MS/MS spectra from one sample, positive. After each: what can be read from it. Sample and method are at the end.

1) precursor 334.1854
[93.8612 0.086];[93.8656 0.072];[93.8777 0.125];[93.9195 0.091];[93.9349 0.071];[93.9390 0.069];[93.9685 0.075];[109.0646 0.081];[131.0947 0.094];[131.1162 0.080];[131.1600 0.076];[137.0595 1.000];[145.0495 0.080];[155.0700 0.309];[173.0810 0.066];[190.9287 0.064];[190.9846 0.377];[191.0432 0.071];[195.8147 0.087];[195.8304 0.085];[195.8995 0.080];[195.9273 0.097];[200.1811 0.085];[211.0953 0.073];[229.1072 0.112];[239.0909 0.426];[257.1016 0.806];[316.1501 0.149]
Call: Ion formula probably C15H28NO7+. tR 187 s.
Peaks:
  316.1501 C15H24O7+•
  257.1016 C12H17O6+ loss of C3H11NO
  239.0909 C12H15O5+ loss of C3H13NO2
  229.1072 C11H17O5+ loss of C4H11NO2
  173.0810 C8H13O4+ loss of C7H15NO3
  155.0700 C8H11O3+ loss of C7H17NO4
  145.0495 C6H9O4+ loss of C9H19NO3
  137.0595 C8H9O2+ loss of C7H19NO5
  109.0646 C7H9O+

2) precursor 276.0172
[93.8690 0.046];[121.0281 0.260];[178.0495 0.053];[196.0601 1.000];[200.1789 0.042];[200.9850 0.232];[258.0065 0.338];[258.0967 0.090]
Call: Ion C9H10NO7S+, likely [M+H]+ of C9H9NO7S; structure open. tR 163 s.
Peaks:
  258.0065 C9H8NO6S+ loss of H2O
  200.9850 C7H5O5S+ loss of C2H5NO2
  196.0601 C9H10NO4+ loss of SO3
  178.0495 C9H8NO3+ loss of H2O4S
  121.0281 C7H5O2+ loss of C2H5NO5S
Ranked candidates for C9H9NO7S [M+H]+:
  4-Hydroxyhippuric acid sulfate, O=C(O)CNC(=O)c1cccc(OS(=O)(=O)O)c1: 0.22
  O=C(O)CNC(=O)c1ccccc1OS(=O)(=O)O (in silico): 0.04
  none of these: 0.74

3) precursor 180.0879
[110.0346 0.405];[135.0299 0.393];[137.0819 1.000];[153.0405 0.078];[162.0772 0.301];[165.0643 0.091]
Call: Tentatively CN(C)c1nc2nc[nH]c2c(=O)[nH]1 (C7H9N5O, [M+H]+). tR 169 s.
Peaks:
  162.0772 C7H8N5+ loss of H2O
  137.0819 C6H9N4+ loss of HNCO
  135.0299 C5H3N4O+ loss of C2H7N
  110.0346 C4H4N3O+ loss of C3H6N2
Ranked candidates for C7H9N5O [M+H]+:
  CN(C)c1nc2nc[nH]c2c(=O)[nH]1: 0.62
  6-(dimethylamino)-3,7-dihydropurin-2-one, CN(C)c1nc(=O)[nH]c2nc[nH]c12: 0.04
  none of these: 0.34

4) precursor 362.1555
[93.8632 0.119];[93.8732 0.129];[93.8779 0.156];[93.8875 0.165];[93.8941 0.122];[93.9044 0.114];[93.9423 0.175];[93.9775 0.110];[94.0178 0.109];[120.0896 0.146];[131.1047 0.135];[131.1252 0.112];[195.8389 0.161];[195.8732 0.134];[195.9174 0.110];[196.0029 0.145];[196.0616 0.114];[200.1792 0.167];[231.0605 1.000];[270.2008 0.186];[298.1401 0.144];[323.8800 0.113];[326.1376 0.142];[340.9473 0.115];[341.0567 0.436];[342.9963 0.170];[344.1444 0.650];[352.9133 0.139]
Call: Ion formula probably C14H24N3O8+. A better scan would help confirm this. Much of the strong signal is not assigned to this ion. tR 193 s.

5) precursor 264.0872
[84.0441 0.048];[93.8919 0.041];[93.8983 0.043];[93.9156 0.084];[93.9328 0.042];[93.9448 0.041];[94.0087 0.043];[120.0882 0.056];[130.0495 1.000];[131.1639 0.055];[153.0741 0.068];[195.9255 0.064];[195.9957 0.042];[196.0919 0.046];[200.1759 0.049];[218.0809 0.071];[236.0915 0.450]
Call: Precursor loses CO to 236.0915. Tentative formulas, best first: C13H14NO5+ (score 0.47, explains 38%). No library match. tR 216 s.

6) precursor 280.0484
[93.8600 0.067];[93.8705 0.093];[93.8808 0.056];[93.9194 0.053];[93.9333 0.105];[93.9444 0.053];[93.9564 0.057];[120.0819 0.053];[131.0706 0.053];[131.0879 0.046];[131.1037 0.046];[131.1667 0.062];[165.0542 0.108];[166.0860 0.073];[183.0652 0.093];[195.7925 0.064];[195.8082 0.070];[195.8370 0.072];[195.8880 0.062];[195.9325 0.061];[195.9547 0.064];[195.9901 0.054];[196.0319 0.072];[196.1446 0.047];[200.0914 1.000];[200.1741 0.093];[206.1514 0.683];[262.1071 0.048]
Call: Precursor loses SO3 to 200.0914. No confident formula. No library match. tR 263 s.

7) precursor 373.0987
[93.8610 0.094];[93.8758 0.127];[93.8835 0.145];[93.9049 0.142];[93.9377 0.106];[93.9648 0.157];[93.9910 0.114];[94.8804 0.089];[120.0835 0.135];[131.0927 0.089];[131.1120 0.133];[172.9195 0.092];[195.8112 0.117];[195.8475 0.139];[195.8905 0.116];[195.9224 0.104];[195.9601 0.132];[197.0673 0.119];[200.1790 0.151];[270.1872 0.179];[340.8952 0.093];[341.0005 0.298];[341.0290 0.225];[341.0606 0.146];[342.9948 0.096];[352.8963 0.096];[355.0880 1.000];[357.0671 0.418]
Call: Precursor loses H2O to 355.0880, C6H8O6 to 197.0673. Tentative formulas, best first: C13H17N4O9+ (score 0.16, explains 28%). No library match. tR 185 s.

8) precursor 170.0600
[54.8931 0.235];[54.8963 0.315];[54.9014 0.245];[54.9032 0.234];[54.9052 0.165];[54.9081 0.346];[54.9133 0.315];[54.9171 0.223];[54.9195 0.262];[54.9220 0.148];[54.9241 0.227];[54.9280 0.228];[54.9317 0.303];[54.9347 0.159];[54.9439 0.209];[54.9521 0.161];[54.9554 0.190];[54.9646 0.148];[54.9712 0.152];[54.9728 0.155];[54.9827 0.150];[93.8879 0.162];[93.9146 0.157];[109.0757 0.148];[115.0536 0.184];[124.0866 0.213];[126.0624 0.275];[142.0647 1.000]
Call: Ion C11H8NO+, likely [M+H]+ of C11H7NO; structure open. Much of the strong signal is not assigned to this ion. tR 226 s.

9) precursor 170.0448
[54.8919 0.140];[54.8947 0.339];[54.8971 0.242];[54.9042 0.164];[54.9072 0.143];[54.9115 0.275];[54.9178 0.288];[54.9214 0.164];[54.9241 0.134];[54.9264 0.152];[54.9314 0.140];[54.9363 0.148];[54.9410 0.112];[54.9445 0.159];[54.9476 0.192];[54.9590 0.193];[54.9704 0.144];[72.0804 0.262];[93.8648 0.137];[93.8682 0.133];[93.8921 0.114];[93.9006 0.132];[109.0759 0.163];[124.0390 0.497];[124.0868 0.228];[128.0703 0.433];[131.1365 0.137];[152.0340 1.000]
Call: Ion C7H8NO4+, likely [M+H]+ of C7H7NO4; structure open. Much of the strong signal is not assigned to this ion. tR 165 s.

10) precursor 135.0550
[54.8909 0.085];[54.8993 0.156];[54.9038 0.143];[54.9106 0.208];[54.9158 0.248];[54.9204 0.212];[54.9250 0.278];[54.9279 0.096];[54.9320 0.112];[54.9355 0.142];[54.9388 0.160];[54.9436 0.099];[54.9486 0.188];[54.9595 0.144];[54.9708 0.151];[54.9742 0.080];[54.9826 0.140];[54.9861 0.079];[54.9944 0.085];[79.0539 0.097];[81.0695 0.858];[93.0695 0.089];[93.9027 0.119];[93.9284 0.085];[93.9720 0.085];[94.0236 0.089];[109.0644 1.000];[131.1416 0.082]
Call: Ion formula probably C7H7N2O+. A better scan would help confirm this. Much of the strong signal is not assigned to this ion. tR 246 s.

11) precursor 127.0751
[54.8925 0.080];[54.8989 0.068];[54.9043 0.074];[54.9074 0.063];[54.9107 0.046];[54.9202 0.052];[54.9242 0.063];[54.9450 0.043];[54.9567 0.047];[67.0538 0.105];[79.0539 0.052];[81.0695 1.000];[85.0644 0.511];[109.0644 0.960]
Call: Ion C7H11O2+, likely [M+H]+ of C7H10O2; structure open. A better scan would help confirm this. tR 249 s.
Peaks:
  109.0644 C7H9O+ loss of H2O
  85.0644 C5H9O+ loss of C2H2O
  81.0695 C6H9+ loss of CH2O2
  79.0539 C6H7+ loss of CH4O2
  67.0538 C5H7+ loss of C2H4O2

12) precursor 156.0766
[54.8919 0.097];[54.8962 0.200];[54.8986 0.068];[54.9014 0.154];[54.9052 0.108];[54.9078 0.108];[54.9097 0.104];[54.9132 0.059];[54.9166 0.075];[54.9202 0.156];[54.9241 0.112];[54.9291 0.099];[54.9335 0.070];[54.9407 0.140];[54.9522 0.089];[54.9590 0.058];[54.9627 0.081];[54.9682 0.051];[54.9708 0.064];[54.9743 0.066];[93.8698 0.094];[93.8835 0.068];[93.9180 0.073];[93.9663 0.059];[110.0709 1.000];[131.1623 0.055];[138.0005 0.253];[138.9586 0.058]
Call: Ion C6H10N3O2+, likely [M+H]+ of C6H9N3O2; structure open. Much of the strong signal is not assigned to this ion. tR 202 s.

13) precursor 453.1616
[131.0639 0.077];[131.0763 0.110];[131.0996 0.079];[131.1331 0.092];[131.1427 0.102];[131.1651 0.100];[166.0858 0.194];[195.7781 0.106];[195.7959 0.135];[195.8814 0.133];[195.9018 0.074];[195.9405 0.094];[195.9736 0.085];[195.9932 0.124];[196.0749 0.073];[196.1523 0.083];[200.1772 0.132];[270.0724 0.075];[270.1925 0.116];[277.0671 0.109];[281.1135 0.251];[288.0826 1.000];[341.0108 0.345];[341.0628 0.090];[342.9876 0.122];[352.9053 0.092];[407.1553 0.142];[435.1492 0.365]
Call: Tentatively O=C(O)CCC(CCCCNS(=O)(=O)c1ccc(Cl)cc1)CCCc1cccnc1 (C22H29ClN2O4S, [M+H]+). A better scan would help confirm this. tR 255 s.
Peaks:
  435.1492 C22H28ClN2O3S+ loss of H2O
  407.1553 C21H28ClN2O2S+ loss of CH2O2
  288.0826 C19H14NS+ loss of C3H16ClNO4
  277.0671 C15H16ClNS+•
  196.0749 C13H10NO+
  195.9932 C7H4N2O3S+•
  166.0858 C9H12NO2+
  131.1427 C8H19O+
  131.0639 C5H11N2S+
Ranked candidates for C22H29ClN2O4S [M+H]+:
  O=C(O)CCC(CCCCNS(=O)(=O)c1ccc(Cl)cc1)CCCc1cccnc1: 0.55
  none of these: 0.45

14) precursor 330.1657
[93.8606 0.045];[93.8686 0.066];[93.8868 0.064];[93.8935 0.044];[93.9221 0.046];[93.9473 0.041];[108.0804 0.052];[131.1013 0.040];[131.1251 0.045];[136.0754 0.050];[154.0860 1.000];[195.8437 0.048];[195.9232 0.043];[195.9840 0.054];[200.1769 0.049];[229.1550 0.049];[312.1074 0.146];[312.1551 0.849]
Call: Ion formula probably C14H24N3O6+. tR 258 s.
Peaks:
  312.1551 C14H22N3O5+ loss of H2O
  229.1550 C11H21N2O3+ loss of C3H3NO3
  154.0860 C8H12NO2+ loss of C6H12N2O4
  136.0754 C8H10NO+ loss of C6H14N2O5
  108.0804 C7H10N+

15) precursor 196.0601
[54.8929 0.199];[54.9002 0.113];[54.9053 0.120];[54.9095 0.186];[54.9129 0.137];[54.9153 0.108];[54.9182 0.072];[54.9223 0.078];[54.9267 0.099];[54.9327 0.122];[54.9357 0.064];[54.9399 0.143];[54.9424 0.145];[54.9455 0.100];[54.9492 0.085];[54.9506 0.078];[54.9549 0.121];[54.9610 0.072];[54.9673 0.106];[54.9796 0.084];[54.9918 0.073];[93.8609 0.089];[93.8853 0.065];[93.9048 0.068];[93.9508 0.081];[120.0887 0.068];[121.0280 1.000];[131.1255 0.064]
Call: Ion formula C9H10NO4+; adduct and structure open. Much of the strong signal is not assigned to this ion. tR 197 s.

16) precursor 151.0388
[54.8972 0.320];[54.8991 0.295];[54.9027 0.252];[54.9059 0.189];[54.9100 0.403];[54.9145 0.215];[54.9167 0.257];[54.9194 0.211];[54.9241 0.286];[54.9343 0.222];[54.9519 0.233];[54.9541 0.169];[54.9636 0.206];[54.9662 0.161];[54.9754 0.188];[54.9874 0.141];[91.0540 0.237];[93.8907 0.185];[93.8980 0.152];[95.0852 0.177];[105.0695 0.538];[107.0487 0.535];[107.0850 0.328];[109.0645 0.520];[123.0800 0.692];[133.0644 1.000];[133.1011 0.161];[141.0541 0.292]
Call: Ion formula probably C8H7O3+. Much of the strong signal is not assigned to this ion. tR 251 s.

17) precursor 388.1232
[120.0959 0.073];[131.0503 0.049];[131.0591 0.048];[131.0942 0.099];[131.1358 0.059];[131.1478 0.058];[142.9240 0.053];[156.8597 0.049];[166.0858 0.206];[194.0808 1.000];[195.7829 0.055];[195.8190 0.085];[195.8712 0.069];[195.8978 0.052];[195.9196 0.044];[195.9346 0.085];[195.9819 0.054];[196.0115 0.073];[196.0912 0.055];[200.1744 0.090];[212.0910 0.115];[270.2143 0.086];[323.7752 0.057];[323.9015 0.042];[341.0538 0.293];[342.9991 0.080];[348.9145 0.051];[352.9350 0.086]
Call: Ion formula probably C16H22NO10+. tR 263 s.
Peaks:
  212.0910 C10H14NO4+ loss of C6H8O6
  194.0808 C10H12NO3+ loss of C6H10O7
  166.0858 C9H12NO2+

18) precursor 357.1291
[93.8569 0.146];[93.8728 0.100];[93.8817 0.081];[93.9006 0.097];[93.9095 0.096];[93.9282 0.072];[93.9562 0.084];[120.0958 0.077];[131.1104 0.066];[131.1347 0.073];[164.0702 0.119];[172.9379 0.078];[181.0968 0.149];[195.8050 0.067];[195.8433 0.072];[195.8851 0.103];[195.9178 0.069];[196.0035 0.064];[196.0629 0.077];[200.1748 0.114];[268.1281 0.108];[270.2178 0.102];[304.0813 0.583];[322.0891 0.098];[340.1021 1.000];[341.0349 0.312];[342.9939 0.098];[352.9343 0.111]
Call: Ion formula probably C15H21N2O8+. tR 260 s.
Peaks:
  340.1021 C15H18NO8+ loss of NH3
  304.0813 C15H14NO6+ loss of 2 H2O + NH3
  181.0968 C9H13N2O2+ loss of C6H8O6
  164.0702 C9H10NO2+ loss of C6H11NO6
Ranked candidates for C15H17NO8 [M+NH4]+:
  O=C1NC2C(O)C(O)C(O)C(CO)C2c2cc3c(c(O)c21)OCO3: 0.15
  none of these: 0.85

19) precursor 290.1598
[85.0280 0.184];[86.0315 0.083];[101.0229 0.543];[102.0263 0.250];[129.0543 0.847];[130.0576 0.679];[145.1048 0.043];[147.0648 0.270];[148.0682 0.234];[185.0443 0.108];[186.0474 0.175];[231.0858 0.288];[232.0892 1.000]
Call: Ion formula C13H24NO6+; adduct and structure open. Much of the strong signal is not assigned to this ion. tR 232 s.

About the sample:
Sample origin: Homo sapiens
Acquired on: LTQ Orbitrap
Material: urine
Time: 0 min
Treatment: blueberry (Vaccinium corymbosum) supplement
Method: positive ionization, DDA, LTQ Orbitrap
Title: FBMN Bilberry Blueberry Intervention Human Trial Urine
Tags: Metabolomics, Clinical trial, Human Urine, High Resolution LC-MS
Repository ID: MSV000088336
